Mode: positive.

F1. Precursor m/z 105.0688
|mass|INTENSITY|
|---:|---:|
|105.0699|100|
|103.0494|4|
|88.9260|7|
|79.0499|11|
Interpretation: Ion formula C8H9+; adduct and structure open. A better scan would help confirm this. RT = 1.3 min

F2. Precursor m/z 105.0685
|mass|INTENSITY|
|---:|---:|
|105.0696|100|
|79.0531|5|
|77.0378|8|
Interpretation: Main product ions: 79.0531 C6H7+, 77.0378 C6H5+. Ion formula probably C8H9+. Estimated probability 0.86. RT = 0.6 min

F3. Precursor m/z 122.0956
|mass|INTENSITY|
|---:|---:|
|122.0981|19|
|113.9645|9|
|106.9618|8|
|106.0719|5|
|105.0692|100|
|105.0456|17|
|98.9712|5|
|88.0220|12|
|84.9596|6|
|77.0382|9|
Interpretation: Ion formula C8H12N+; adduct and structure open. A better scan would help confirm this. Estimated probability 0.98. RT = 3.7 min

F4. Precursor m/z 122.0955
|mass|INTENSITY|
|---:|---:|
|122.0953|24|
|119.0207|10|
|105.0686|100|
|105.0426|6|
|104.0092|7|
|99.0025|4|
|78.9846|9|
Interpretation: Ion formula probably C8H12N+. Estimated probability 0.78. RT = 1.6 min

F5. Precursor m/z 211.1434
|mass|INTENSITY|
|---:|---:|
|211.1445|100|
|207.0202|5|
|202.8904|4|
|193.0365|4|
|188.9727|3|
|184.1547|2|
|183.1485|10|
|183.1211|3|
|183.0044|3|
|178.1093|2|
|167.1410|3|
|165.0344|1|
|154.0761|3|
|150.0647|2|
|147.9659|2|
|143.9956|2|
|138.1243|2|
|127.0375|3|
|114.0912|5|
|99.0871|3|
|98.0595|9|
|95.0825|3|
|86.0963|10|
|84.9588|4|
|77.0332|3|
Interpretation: Peaks explained: 183.1485 C10H19N2O+, 114.0912 C6H12NO+, 98.0595 C5H8NO+, 86.0963 C5H12N+. Ion C11H19N2O2+, likely [M+H]+ of C11H18N2O2; structure open. RT = 2.6 min

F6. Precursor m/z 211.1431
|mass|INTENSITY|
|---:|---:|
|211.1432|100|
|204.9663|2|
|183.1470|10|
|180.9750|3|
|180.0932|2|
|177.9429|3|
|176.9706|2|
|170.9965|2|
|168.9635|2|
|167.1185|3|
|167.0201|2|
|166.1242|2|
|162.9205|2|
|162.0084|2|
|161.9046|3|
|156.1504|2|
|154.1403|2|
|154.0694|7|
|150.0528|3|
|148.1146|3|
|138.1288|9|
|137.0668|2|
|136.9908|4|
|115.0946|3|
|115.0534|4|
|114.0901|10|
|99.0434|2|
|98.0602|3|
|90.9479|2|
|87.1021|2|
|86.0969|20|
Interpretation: Fragments: 183.1470 C10H19N2O+, 114.0901 C6H12NO+, 86.0969 C5H12N+. [M+H]+ of C11H18N2O2; a weak lead is Cyclo(proline-leucine), CC(C)CC1NC(=O)C2CCCN2C1=O or something close to it. Estimated probability 0.56. RT = 1.4 min.
Possible structures for C11H18N2O2 [M+H]+ (probability): 56% Cyclo(proline-leucine), CC(C)CC1NC(=O)C2CCCN2C1=O | 44% none of these

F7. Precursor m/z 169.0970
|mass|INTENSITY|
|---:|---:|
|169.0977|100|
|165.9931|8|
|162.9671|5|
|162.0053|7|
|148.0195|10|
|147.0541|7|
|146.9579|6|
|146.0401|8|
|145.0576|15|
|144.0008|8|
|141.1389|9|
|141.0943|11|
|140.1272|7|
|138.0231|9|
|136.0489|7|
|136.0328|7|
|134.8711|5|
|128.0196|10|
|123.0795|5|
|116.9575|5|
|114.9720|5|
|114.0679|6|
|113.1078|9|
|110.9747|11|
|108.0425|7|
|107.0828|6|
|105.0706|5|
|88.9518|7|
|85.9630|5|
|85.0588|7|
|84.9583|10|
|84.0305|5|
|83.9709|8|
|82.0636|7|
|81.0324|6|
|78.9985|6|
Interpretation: Ion formula probably C8H13N2O2+. A better scan would help confirm this. RT = 0.8 min

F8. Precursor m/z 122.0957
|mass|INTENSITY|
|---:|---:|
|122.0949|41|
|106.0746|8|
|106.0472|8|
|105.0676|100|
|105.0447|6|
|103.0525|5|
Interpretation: Ion formula C8H12N+; adduct and structure open. A better scan would help confirm this. RT = 2.2 min

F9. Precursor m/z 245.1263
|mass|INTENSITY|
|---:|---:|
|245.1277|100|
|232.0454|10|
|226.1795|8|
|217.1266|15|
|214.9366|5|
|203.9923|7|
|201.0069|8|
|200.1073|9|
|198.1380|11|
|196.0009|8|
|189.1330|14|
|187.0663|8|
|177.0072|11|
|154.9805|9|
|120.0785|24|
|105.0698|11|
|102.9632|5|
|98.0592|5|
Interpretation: Ion formula probably C14H17N2O2+. A better scan would help confirm this. RT = 0.8 min

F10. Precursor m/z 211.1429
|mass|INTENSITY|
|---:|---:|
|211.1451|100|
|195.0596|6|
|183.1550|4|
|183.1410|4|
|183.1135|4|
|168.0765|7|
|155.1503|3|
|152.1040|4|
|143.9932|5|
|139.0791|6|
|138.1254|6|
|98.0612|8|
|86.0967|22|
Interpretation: Fragment formulas: 183.1135 C9H15N2O2+, 98.0612 C5H8NO+, 86.0967 C5H12N+. Ion C11H19N2O2+, likely [M+H]+ of C11H18N2O2; structure open. RT = 5.4 min

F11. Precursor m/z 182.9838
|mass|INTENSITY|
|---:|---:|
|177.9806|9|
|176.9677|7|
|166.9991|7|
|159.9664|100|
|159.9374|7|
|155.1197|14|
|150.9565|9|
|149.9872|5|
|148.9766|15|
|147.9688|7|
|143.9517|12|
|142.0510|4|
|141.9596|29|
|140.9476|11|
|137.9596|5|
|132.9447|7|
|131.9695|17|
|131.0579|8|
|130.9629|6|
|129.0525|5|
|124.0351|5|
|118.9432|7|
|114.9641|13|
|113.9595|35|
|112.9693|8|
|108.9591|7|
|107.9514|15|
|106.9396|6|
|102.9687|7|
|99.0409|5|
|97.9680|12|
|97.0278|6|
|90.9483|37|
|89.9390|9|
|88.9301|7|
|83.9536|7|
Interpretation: Reads as inorganic or metal-containing ion. Estimated probability 0.80. RT = 1.4 min

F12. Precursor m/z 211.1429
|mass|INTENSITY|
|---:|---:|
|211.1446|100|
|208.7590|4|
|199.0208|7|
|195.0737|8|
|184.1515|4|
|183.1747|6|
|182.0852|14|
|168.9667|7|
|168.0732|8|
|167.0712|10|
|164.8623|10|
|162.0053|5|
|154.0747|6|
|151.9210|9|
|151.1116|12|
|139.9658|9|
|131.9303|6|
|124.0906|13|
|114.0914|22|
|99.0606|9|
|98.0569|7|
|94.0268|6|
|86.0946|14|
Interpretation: Ion formula C11H19N2O2+; adduct and structure open. A better scan would help confirm this. RT = 4.8 min

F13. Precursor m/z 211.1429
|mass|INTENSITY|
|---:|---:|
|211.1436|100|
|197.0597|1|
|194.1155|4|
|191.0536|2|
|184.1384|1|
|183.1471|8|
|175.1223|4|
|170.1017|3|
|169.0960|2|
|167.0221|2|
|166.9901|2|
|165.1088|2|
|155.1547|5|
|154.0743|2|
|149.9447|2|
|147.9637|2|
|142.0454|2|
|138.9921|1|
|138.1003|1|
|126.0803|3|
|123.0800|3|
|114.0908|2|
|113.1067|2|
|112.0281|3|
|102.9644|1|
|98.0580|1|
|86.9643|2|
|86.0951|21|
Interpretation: Peaks explained: 183.1471 C10H19N2O+, 86.0951 C5H12N+. Ion formula probably C11H19N2O2+. Estimated probability 0.54. RT = 2.1 min

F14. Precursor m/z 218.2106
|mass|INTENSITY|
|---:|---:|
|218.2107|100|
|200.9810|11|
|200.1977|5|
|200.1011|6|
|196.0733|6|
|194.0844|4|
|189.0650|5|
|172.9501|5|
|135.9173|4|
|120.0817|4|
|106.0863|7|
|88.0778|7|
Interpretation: Ion formula probably C12H28NO2+. A better scan would help confirm this. RT = 2.7 min

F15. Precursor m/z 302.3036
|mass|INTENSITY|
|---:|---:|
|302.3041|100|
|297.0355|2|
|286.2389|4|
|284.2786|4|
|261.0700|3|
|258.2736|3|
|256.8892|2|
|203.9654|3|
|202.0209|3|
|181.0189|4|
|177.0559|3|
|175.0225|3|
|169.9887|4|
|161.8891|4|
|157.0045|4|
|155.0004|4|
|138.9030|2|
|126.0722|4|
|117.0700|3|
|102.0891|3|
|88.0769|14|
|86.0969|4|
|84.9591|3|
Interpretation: Ion formula C18H40NO2+; adduct and structure open. A better scan would help confirm this. RT = 4.0 min

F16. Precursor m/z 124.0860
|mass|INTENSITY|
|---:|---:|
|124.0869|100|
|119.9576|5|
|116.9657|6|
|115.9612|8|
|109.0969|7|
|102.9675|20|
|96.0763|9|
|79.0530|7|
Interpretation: Ion formula probably C6H10N3+. A better scan would help confirm this. RT = 6.0 min

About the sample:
Organism listed for the study: Escherichia coli
Acquired on: maXis 4G
This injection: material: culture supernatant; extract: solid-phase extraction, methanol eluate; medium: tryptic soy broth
Study: AMG Bloom Attack
